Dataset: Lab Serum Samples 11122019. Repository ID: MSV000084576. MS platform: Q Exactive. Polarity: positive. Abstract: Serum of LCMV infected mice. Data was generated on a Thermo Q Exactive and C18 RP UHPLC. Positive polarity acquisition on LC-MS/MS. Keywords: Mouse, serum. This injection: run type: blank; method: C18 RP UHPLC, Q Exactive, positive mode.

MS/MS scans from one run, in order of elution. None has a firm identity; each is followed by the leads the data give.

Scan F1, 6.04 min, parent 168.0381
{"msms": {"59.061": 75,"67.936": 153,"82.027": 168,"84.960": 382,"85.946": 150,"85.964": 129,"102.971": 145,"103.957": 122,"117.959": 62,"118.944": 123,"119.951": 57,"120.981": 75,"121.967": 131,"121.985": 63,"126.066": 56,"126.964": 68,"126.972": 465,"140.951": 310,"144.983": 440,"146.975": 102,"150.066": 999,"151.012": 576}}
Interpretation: Likely inorganic or metal-containing ion. A better scan would help confirm this. Confidence 0.78.

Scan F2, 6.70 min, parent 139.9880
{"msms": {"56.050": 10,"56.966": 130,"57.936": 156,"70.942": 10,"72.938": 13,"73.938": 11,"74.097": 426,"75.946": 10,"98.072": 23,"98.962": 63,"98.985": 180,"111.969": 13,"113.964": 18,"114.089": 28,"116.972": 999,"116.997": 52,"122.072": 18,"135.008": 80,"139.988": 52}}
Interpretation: Likely inorganic or metal-containing ion. Confidence 0.80.

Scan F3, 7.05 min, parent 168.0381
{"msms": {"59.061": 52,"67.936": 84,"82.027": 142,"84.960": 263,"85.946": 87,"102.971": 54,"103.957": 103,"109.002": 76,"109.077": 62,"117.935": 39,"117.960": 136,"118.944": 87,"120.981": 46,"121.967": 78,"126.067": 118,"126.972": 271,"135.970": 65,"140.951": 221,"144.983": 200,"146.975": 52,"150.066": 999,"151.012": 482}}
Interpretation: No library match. Formula: undetermined. Mass differences fit NH3 to 151.012.

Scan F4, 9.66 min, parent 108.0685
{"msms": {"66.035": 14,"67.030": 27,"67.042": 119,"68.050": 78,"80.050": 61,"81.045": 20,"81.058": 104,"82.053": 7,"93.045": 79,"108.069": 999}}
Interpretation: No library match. Formula: undetermined. Mass differences fit HCN to 81.058.

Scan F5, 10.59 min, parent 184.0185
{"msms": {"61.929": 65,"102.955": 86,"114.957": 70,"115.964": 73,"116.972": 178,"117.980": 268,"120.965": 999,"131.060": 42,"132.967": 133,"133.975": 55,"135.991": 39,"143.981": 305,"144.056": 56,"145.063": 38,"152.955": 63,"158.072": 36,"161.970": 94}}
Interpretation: Likely inorganic or metal-containing ion. Confidence 0.80.

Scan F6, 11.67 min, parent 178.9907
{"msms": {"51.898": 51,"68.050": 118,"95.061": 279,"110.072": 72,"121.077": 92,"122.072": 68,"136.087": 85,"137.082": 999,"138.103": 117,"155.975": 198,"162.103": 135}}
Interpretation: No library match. Formula: undetermined.

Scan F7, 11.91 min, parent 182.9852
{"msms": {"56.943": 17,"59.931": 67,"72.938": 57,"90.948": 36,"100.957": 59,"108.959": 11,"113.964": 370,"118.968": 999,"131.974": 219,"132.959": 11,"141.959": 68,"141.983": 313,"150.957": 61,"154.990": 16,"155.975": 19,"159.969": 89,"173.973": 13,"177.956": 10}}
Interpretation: Likely inorganic or metal-containing ion. Confidence 0.80.

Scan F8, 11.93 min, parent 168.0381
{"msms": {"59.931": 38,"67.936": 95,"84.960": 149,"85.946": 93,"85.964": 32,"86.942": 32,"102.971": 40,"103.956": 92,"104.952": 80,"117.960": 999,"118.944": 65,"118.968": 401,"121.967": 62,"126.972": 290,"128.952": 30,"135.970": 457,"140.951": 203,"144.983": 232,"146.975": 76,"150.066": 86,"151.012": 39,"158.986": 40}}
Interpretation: Likely inorganic or metal-containing ion. Confidence 0.80.

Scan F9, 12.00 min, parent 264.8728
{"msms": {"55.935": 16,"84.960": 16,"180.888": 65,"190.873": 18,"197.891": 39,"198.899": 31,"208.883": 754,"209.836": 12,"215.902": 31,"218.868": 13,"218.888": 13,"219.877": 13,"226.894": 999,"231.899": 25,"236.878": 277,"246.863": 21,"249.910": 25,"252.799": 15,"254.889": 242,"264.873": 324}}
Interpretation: Likely inorganic or metal-containing ion. Confidence 0.80.

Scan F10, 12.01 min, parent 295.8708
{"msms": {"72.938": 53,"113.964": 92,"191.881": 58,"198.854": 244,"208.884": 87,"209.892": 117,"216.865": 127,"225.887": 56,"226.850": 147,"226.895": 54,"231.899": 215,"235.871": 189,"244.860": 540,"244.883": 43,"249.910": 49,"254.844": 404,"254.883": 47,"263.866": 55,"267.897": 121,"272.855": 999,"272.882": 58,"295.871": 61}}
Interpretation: Likely inorganic or metal-containing ion. Confidence 0.80.

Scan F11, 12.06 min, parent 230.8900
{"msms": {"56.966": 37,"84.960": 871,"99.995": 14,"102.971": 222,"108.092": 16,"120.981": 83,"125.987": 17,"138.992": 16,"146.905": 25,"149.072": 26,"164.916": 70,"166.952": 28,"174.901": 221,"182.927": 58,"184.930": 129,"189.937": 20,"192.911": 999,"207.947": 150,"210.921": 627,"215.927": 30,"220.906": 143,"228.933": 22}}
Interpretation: Likely inorganic or metal-containing ion. Confidence 0.80.

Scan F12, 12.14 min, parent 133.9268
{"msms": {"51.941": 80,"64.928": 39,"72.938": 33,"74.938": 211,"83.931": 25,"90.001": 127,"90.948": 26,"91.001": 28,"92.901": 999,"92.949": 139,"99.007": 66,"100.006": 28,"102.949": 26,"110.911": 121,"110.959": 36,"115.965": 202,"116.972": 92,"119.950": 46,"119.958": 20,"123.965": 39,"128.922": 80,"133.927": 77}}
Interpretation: Likely inorganic or metal-containing ion. Confidence 0.80.
